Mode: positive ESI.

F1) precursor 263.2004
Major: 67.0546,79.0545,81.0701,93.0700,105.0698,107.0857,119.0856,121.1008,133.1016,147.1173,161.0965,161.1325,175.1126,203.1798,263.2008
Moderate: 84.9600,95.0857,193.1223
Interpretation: A weak lead: FA 17:3;O, C17H28O3, [M+H-H2O]+. (p = 0.68). Eluted at 5.7 min.
Fragment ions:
67.0546 C5H7+
79.0545 C6H7+
81.0701 C6H9+
93.0700 C7H9+
95.0857 C7H11+
105.0698 C8H9+
107.0857 C8H11+
119.0856 C9H11+
121.1008 C9H13+
133.1016 C10H13+
147.1173 C11H15+
161.0965 C11H13O+
161.1325 C12H17+
175.1126 C12H15O+ loss of C5H12O
193.1223 C12H17O2+ loss of C5H10
203.1798 C15H23+ loss of C2H4O2
263.2008 C17H27O2+ precursor

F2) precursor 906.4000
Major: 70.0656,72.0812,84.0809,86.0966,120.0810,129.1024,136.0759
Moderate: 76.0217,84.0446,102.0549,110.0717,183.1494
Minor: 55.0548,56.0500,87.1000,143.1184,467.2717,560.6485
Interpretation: Low-mass fragments fit 136.0759 C8H10NO+, 129.1024 C6H13N2O+, 120.0810 C8H10N+, 102.0549 C4H8NO2+, 86.0966 C5H12N+, 84.0809 C5H10N+, 84.0446 C4H6NO+, 72.0812 C4H10N+, 70.0656 C4H8N+. Formula: undetermined. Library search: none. Eluted at 5.7 min.

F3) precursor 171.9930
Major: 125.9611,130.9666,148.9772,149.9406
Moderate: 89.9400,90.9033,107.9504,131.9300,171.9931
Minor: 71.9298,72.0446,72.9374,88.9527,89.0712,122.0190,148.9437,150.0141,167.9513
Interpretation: Likely inorganic or metal-containing ion. (p = 0.80). Eluted at 5.7 min.

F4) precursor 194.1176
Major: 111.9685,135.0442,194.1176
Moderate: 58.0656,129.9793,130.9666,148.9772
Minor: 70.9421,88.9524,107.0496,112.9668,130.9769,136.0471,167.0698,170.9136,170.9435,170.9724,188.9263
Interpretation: Ion C11H16NO2+, likely [M]+ of C11H16NO2; structure open. (p = 0.73). Eluted at 5.6 min.
Fragment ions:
58.0656 C3H8N+
135.0442 C8H7O2+ loss of C3H9N
194.1176 C11H16NO2+ precursor
Structure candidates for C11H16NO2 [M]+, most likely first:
(4-carboxyphenyl)methyl-trimethylazanium, C[N+](C)(C)Cc1ccc(C(=O)O)cc1 (0.51)
not listed (0.49)

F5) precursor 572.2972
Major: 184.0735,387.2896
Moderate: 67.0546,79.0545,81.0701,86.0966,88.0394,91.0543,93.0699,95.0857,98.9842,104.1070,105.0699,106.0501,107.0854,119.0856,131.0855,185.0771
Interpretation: A weak lead: LPS 22:5, C28H46NO9P, [M+H]+. (p = 0.65). Eluted at 6.0 min.
Fragment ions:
67.0546 C5H7+
79.0545 C6H7+
81.0701 C6H9+
86.0966 C5H12N+
88.0394 C3H6NO2+
91.0543 C7H7+
93.0699 C7H9+
95.0857 C7H11+
98.9842 H4O4P+
104.1070 C5H14NO+
105.0699 C8H9+
106.0501 C3H8NO3+
107.0854 C8H11+
119.0856 C9H11+
131.0855 C10H11+
184.0735 C5H15NO4P+
387.2896 C25H39O3+

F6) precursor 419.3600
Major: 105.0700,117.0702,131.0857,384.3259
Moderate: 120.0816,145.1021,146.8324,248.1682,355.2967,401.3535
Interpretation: Low-mass fragments fit 131.0857 C10H11+, 120.0816 C8H10N+, 117.0702 C9H9+, 105.0700 C8H9+. Formula: undetermined. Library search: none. Eluted at 5.4 min.

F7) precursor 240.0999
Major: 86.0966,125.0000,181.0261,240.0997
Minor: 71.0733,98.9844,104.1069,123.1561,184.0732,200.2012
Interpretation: Tentatively C[N+](C)(C)CCOP(=O)(O)OCCC=O or a related isomer (C8H19NO5P, [M]+). Likely class: Organic phosphoric acids and derivatives. (p = 0.50). Eluted at 5.9 min.
Fragment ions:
86.0966 C5H12N+
125.0000 C2H6O4P+
181.0261 C5H10O5P+ loss of C3H9N
184.0732 C5H15NO4P+ loss of C3H4O
240.0997 C8H19NO5P+ precursor
Structure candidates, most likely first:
Glycero-3-phosphocholine, C[N+](C)(C)CCOP(=O)([O-])OCC(O)CO as [M+H-H2O]+ (0.30)
C[N+](C)(C)CCOP(=O)(O)OCCC=O as [M]+ (0.21)
C[N+](C)(C)CCOP(=O)([O-])OCC1CO1 as [M+H]+ (0.06)
2-oxopropyl 2-(trimethylazaniumyl)ethyl phosphate, CC(=O)COP(=O)([O-])OCC[N+](C)(C)C as [M]+ (0.06)
not listed (0.37)

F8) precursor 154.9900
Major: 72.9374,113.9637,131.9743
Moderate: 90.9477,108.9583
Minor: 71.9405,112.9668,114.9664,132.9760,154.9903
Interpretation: Likely inorganic or metal-containing ion. (p = 0.80). Eluted at 6.0 min.

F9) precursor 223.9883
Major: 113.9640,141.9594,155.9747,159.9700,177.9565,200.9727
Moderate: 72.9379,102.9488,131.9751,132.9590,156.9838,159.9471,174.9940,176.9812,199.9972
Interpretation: Likely inorganic or metal-containing ion. (p = 0.80). Eluted at 5.6 min.

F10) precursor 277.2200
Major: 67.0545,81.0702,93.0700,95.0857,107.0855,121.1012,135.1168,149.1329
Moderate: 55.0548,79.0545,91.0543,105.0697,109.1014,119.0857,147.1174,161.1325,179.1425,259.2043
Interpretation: Low-mass fragments fit 67.0545 C5H7+, 55.0548 C4H7+. Candidate ion formulas, none certain: C15H33O2S+, score 0.11. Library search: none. Eluted at 5.5 min.

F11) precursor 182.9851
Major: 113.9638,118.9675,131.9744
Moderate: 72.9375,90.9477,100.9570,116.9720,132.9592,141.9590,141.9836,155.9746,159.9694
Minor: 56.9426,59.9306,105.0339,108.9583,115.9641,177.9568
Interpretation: Likely inorganic or metal-containing ion. (p = 0.80). Eluted at 5.4 min.

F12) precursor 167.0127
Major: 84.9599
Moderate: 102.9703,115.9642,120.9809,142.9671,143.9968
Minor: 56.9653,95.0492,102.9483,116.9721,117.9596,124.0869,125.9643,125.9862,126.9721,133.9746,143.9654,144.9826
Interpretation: Likely inorganic or metal-containing ion. (p = 0.80). Eluted at 5.6 min.

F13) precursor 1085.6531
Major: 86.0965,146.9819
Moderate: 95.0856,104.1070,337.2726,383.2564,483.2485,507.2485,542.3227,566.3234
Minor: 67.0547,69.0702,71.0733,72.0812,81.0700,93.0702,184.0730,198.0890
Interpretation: A weak lead: LPC 19:3, C27H50NO7P, [2M+Na]+. This ion alone may not settle the call. (p = 0.67). Eluted at 5.9 min.
Fragment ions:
81.0700 C6H9+
86.0965 C5H12N+
95.0856 C7H11+
104.1070 C5H14NO+
146.9819 C2H5NaO4P+
337.2726 C19H38NaO3+

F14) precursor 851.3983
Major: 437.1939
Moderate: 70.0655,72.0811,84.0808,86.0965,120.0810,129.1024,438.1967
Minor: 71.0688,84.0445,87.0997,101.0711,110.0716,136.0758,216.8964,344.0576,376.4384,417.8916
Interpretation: Low-mass fragments fit 129.1024 C6H13N2O+, 120.0810 C8H10N+, 86.0965 C5H12N+, 84.0808 C5H10N+, 72.0811 C4H10N+, 70.0655 C4H8N+. Formula: undetermined. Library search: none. Eluted at 5.5 min.

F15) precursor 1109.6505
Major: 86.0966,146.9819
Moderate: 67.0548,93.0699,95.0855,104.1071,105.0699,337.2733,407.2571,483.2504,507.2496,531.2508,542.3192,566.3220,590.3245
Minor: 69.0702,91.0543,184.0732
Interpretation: Ion formula probably C56H100N2NaO14P2+. Likely class: Glycerophospholipids. (p = 0.85). Eluted at 5.9 min.
Fragment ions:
67.0548 C5H7+
86.0966 C5H12N+
91.0543 C7H7+
93.0699 C7H9+
95.0855 C7H11+
104.1071 C5H14NO+
105.0699 C8H9+
146.9819 C2H5NaO4P+

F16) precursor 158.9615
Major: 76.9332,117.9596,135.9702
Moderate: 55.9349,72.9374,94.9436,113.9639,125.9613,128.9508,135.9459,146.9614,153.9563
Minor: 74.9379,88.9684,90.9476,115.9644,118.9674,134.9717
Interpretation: Likely inorganic or metal-containing ion. (p = 0.80). Eluted at 5.7 min.

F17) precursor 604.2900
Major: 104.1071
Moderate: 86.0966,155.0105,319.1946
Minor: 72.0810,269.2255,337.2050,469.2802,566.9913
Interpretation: Low-mass fragments fit 104.1071 C5H14NO+, 86.0966 C5H12N+. Formula: undetermined. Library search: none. Eluted at 6.0 min.

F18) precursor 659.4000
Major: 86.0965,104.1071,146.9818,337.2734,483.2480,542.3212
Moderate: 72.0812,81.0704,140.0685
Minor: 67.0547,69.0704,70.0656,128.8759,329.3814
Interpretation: Low-mass fragments fit 104.1071 C5H14NO+, 86.0965 C5H12N+, 81.0704 C6H9+, 72.0812 C4H10N+. Formula: undetermined. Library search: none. Eluted at 5.9 min.

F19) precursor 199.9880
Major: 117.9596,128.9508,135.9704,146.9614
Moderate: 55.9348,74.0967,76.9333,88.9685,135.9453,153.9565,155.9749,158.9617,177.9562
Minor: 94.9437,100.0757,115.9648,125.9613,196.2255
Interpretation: Likely inorganic or metal-containing ion. (p = 0.80). Eluted at 5.9 min.

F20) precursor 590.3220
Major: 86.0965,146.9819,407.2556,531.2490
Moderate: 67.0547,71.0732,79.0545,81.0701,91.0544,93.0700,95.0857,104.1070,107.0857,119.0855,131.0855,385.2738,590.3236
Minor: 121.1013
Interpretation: A weak lead: LPC 22:6, C30H50NO7P, [M+Na]+. (p = 0.60). Eluted at 5.9 min.
Fragment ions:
67.0547 C5H7+
79.0545 C6H7+
81.0701 C6H9+
86.0965 C5H12N+
91.0544 C7H7+
93.0700 C7H9+
95.0857 C7H11+
104.1070 C5H14NO+
107.0857 C8H11+
119.0855 C9H11+
121.1013 C9H13+
131.0855 C10H11+
146.9819 C2H5NaO4P+
385.2738 C25H37O3+
531.2490 C27H41NaO7P+ loss of C3H9N
590.3236 C30H50NNaO7P+ precursor

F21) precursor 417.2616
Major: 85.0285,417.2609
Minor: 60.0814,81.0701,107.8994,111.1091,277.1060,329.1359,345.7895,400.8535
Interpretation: Ion C23H38NaO5+, likely [M+Na]+ of C23H38O5; structure open. A better scan would help confirm this. (p = 0.75). Eluted at 5.9 min.
Fragment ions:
81.0701 C6H9+
85.0285 C4H5O2+
277.1060 C13H18NaO5+
417.2609 C23H38NaO5+ precursor
Structure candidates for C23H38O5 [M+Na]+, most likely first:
Gemeprost, CCCCC(C)(C)C(O)C=CC1C(O)CC(=O)C1CCCCC=CC(=O)OC (0.17)
not listed (0.83)

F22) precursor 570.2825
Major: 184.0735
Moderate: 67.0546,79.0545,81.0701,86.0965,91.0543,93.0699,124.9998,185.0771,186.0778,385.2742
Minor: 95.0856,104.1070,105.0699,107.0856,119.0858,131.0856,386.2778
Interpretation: A weak lead: LPS 22:6, C28H44NO9P, [M+H]+. A better scan would help confirm this. (p = 0.58). Eluted at 5.9 min.
Fragment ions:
67.0546 C5H7+
79.0545 C6H7+
81.0701 C6H9+
86.0965 C5H12N+
91.0543 C7H7+
93.0699 C7H9+
95.0856 C7H11+
105.0699 C8H9+
119.0858 C9H11+
124.9998 C2H6O4P+
184.0735 C5H15NO4P+
385.2742 C25H37O3+

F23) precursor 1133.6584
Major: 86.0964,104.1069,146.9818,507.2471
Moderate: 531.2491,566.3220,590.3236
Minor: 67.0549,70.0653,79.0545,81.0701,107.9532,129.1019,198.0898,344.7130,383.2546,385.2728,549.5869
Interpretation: Low-mass fragments fit 104.1069 C5H14NO+, 86.0964 C5H12N+. Formula: undetermined. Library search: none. Eluted at 6.0 min.

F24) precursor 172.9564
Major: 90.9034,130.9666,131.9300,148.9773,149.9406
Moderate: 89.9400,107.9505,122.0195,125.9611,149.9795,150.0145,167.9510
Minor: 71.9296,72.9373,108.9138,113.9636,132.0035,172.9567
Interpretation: Likely inorganic or metal-containing ion. (p = 0.80). Eluted at 5.7 min.

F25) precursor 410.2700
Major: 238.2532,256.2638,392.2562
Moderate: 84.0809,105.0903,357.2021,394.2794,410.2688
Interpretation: Candidate ion formulas, none certain: C26H36NO3+, score 0.83. Top candidate: [M+H]+ of C26H35NO3. If C26H36NO3+: fragments: 105.0903 C5H13O2+, 84.0809 C5H10N+. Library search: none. Eluted at 5.7 min.

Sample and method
Organism or sample type: Mus musculus
Instrument: Q Exactive
Study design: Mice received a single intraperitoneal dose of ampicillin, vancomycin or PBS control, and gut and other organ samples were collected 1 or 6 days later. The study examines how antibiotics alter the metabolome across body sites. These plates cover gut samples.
Sample metadata: material: esophagus; extract: methanol-water (1:1); method: reverse phase C18, positive ESI, Q Exactive
Dataset: ABX 3D Mouse Plates 1-16
MassIVE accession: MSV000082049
